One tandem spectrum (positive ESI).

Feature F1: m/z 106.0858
51.0225/17,
58.0647/80 <C3H8N+ (CH4O2 lost)>,
60.0439/100 <C2H6NO+ (C2H6O lost)>,
60.0802/4 <C3H10N+ (CH2O2 lost)>,
77.0382/5,
78.0333/10,
78.0415/6,
79.0535/35,
80.0571/6,
88.0386/6,
95.0485/23,
96.0437/17,
96.0518/12,
106.0857/6 <C4H12NO2+ (precursor)>
Identity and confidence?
Ion C4H12NO2+, likely [M+H]+ of C4H11NO2; structure open. Eluted at 1.1 min.

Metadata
Organism: Homo sapiens
Instrument: Orbitrap Fusion Lumos
Extract: cold ethanol protein precipitation
Group: suite 1 material C
Material: plasma (NIST RM 8231 suite)
Method: C18 HSS T3, positive mode
Study: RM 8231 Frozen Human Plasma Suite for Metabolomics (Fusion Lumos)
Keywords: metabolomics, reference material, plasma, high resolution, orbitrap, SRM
